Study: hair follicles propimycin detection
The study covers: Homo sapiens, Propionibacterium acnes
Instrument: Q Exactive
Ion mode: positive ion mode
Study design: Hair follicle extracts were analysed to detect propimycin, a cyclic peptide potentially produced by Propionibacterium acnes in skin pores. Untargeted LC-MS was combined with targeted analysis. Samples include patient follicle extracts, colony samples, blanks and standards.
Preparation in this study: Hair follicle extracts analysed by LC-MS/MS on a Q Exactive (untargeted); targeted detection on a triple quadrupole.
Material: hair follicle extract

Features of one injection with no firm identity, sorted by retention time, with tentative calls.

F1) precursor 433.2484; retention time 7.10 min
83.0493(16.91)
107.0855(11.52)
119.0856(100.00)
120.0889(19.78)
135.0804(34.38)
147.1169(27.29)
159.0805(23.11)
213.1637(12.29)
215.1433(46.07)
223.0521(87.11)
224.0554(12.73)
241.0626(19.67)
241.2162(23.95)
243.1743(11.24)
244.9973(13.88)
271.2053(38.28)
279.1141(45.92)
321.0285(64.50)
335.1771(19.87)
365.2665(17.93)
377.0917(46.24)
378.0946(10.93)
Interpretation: Low-mass fragments fit 147.1169 C11H15+, 119.0856 C9H11+, 83.0493 C5H7O+.

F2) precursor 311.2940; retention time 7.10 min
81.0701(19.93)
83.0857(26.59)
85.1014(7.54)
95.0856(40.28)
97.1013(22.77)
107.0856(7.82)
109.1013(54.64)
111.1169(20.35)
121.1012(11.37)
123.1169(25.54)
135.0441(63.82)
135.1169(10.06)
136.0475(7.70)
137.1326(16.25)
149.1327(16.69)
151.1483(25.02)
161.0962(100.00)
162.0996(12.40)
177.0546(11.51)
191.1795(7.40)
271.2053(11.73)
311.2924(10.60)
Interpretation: Main product ions: 151.1483 C11H19+, 109.1013 C8H13+, 95.0856 C7H11+, 83.0857 C6H11+. Likely formula C20H38O2 ([M+H]+, ion C20H39O2+). Confidence 0.79.

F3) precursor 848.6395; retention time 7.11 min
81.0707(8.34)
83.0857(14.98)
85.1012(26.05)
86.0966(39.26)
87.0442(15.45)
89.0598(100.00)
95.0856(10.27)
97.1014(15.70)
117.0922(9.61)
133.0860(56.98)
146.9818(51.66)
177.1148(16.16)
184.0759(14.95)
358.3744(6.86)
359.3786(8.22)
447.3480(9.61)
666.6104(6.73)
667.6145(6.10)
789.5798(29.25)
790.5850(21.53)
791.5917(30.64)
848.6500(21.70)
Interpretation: Low-mass fragments fit 89.0598 C4H9O2+, 86.0966 C5H12N+, 85.1012 C6H13+.

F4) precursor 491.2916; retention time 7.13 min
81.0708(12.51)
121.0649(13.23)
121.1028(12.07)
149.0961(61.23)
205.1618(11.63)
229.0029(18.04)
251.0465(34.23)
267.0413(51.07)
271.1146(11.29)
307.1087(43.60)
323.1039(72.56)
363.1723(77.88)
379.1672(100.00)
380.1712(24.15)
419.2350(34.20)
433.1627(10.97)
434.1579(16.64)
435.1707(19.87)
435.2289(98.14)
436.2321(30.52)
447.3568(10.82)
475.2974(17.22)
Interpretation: Precursor loses C4H8 to 435.2289. Fragments: 435.2289 C24H36O5P+, 379.1672 C20H28O5P+, 363.1723 C20H28O4P+. Likely formula C28H43O5P ([M+H]+, ion C28H44O5P+). Confidence 0.74.

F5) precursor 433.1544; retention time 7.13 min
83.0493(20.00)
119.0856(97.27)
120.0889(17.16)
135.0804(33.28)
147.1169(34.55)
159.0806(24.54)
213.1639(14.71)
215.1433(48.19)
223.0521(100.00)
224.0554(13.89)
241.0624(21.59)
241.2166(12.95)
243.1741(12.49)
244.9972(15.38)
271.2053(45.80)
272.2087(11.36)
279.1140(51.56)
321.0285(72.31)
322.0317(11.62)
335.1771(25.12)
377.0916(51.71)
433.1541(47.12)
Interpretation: Precursor loses C4H8 to 377.0916, H3PO4 to 335.1771. Low-mass fragments fit 147.1169 C11H15+, 119.0856 C9H11+, 83.0493 C5H7O+. Ranked ion formulas (unconfirmed): C24H27NaO4P+, score 0.08.

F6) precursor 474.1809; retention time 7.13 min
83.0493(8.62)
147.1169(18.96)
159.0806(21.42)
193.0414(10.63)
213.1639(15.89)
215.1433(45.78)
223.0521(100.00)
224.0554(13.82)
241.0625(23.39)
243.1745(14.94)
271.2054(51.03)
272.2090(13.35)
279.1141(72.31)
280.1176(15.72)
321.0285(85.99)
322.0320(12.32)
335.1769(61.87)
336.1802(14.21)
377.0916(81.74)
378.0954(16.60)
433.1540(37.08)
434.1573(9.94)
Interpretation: Low-mass fragments fit 147.1169 C11H15+, 83.0493 C5H7O+.

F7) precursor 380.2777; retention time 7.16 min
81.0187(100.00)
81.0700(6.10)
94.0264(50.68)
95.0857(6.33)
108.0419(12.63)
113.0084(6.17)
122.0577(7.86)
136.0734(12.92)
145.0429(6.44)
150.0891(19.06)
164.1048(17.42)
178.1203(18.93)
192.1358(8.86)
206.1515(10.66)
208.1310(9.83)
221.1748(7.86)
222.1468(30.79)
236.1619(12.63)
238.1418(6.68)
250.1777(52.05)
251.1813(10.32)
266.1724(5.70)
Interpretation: Likely formula C20H39NO4 ([M+Na]+, ion C20H39NNaO4+). A better scan would help confirm this. Confidence 0.72.

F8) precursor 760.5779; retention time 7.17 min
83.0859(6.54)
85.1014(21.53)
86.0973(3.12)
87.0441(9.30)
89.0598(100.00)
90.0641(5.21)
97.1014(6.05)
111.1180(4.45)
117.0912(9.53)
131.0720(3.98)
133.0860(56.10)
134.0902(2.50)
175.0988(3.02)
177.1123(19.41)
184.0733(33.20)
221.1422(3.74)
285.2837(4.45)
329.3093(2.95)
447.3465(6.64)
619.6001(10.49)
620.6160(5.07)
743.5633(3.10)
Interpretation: Low-mass fragments fit 117.0912 C6H13O2+, 89.0598 C4H9O2+, 85.1014 C6H13+.

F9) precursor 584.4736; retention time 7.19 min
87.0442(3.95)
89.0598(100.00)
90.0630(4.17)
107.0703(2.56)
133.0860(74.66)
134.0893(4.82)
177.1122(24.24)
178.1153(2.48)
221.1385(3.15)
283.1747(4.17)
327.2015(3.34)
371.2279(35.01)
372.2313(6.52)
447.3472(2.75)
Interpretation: Fragment formulas: 371.2279 C16H35O9+, 133.0860 C6H13O3+, 89.0598 C4H9O2+. Tentatively CCCCCCCCCCCCCCOCCOCCOCCOCCOCCOCCOCCOCCO or a related isomer (C30H62O9, [M+NH4]+). Likely class: Organooxygen compounds. Confidence 0.59.
Candidates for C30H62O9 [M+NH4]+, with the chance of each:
  CCCCCCCCCCCCCCOCCOCCOCCOCCOCCOCCOCCOCCO: 59%
  not listed: 41%

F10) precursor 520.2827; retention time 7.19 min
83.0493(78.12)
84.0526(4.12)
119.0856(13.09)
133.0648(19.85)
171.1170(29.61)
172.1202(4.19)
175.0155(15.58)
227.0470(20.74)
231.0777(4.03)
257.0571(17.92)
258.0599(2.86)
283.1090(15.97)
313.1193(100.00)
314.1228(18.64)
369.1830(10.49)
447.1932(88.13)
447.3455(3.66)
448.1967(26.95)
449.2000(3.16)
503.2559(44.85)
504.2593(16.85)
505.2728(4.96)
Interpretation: Precursor loses NH3 to 503.2559. Low-mass fragments fit 171.1170 C13H15+, 119.0856 C9H11+, 83.0493 C5H7O+. Ranked ion formulas (unconfirmed): C25H43N3NaO5S+, score 0.10.

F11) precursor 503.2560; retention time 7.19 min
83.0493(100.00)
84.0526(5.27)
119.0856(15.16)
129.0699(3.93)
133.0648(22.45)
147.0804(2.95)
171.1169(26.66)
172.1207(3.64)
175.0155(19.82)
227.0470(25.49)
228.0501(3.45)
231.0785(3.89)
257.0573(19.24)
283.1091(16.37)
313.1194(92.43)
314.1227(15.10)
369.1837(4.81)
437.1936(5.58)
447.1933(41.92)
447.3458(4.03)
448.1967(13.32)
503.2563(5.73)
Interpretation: Precursor loses C4H8 to 447.1933. Low-mass fragments fit 171.1169 C13H15+, 119.0856 C9H11+, 83.0493 C5H7O+.

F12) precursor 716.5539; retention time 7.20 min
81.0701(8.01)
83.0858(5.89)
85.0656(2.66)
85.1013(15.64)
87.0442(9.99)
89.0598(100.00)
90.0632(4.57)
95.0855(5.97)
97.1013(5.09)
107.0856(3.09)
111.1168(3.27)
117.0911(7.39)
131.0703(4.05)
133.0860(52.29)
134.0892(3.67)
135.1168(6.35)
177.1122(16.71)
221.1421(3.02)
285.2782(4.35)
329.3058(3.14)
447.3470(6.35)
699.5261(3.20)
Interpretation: Tentative composition C36H78NO12+. A better scan would help confirm this. Confidence 0.55.
Candidates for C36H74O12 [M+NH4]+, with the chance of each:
  CCCCCCCCCCCCCCOCCOCCOCCOCCOCCOCCOCCOCCOCCOCCOCCO: 33%
  not listed: 67%

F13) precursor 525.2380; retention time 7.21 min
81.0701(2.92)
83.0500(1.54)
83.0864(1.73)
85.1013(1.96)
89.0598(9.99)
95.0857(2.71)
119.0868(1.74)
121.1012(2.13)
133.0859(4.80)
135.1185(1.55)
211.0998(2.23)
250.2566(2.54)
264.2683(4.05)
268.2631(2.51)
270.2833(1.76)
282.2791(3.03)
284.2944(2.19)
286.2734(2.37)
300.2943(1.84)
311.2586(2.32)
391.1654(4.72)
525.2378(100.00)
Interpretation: Low-mass fragments fit 95.0857 C7H11+, 89.0598 C4H9O2+, 81.0701 C6H9+.

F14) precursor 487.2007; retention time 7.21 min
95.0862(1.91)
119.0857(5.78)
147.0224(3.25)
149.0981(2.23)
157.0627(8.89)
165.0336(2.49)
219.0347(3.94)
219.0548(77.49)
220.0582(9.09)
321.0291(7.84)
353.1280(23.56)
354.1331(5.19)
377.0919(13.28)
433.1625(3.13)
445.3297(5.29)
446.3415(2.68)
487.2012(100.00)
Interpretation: Low-mass fragments fit 119.0857 C9H11+. Ranked ion formulas (unconfirmed): C24H31N4O5S+, score 0.08.

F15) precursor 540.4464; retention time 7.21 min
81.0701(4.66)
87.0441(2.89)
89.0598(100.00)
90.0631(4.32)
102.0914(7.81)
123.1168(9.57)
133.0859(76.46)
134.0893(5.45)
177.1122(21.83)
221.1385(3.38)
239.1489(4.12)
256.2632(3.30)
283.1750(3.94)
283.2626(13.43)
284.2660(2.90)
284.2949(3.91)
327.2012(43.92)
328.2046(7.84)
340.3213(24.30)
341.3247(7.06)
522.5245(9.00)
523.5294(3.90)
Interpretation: Fragment formulas: 327.2012 C14H31O8+, 283.2626 C18H35O2+, 81.0701 C6H9+. Tentatively CCCCCCCCCCCCCCOCCOCCOCCOCCOCCOCCOCCO or a related isomer (C28H58O8, [M+NH4]+). Likely class: Organooxygen compounds. Confidence 0.52.
Candidates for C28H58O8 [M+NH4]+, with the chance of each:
  CCCCCCCCCCCCCCOCCOCCOCCOCCOCCOCCOCCO: 52%
  not listed: 48%

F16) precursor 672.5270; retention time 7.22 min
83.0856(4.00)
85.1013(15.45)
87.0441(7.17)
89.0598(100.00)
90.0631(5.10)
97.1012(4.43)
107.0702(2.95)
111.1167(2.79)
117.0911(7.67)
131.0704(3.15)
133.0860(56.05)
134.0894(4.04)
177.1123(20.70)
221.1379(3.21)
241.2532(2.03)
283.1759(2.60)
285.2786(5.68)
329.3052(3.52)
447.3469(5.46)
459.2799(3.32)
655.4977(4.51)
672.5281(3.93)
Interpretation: Main product ions: 177.1123 C8H17O4+, 133.0860 C6H13O3+, 89.0598 C4H9O2+, 85.1013 C6H13+. Likely formula C34H70O11 ([M+NH4]+, ion C34H74NO11+). Likely class: Organooxygen compounds. Confidence 0.89.
Candidates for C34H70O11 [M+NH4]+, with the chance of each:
  CCCCCCCCCCCCCCOCCOCCOCCOCCOCCOCCOCCOCCOCCOCCO: 28%
  CCCCCCCCCCCCC(C)OCCOCCOCCOCCOCCOCCOCCOCCOCCOCCO (in silico): 5%
  not listed: 67%

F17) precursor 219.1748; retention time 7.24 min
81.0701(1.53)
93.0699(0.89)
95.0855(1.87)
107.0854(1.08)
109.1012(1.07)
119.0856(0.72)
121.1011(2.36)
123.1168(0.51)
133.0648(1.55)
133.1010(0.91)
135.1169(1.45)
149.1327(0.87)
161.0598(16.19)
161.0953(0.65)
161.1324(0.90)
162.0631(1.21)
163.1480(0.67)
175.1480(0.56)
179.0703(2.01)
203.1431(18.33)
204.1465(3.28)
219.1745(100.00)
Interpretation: Peaks explained: 203.1431 C14H19O+, 95.0855 C7H11+. Tentative composition C15H23O+. Confidence 0.89.
Candidates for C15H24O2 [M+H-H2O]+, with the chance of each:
  3,5-Di-tert-butyl-4-hydroxybenzyl alcohol, CC(C)(C)c1cc(CO)cc(C(C)(C)C)c1O: 30%
  not listed: 70%

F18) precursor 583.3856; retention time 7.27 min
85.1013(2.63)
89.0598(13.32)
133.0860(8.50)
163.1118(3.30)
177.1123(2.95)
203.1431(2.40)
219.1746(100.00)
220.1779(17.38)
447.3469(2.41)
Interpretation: Low-mass fragments fit 89.0598 C4H9O2+. Ranked ion formulas (unconfirmed): C33H51N4O5+, score 0.08.

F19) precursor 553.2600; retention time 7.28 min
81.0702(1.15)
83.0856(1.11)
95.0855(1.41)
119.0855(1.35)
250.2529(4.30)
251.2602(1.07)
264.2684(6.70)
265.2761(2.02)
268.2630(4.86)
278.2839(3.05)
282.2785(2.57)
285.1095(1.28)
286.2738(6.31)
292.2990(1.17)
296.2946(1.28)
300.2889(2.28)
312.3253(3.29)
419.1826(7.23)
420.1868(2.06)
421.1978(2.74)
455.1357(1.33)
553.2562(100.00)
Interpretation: Low-mass fragments fit 119.0855 C9H11+, 95.0855 C7H11+, 81.0702 C6H9+. Ranked ion formulas (unconfirmed): C23H41N2O13+, score 0.40.

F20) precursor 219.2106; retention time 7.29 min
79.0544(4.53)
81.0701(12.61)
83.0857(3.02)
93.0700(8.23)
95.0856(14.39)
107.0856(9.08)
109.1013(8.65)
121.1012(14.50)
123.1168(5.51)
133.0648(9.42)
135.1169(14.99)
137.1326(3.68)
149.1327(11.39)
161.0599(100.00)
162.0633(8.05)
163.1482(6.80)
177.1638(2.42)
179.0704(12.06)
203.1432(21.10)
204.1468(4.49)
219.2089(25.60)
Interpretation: The ion is C16H27+. A better scan would help confirm this.

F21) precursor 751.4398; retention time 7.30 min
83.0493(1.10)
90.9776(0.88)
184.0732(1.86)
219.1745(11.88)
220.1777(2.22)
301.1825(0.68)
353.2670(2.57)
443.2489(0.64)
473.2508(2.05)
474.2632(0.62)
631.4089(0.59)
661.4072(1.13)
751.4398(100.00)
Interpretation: Likely formula C42H64O10 ([M+Na]+, ion C42H64NaO10+). Another ion of the same compound would help confirm this. Confidence 0.80.

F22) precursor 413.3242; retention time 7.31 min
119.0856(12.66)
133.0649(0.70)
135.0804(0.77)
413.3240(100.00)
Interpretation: Tentatively 2-[2-[2-(2-tetradecoxyethoxy)ethoxy]ethoxy]ethanol, CCCCCCCCCCCCCCOCCOCCOCCOCCO or a related isomer (C22H46O5, [M+Na]+). Likely class: Organooxygen compounds. Another ion of the same compound would help confirm this. Confidence 0.67.
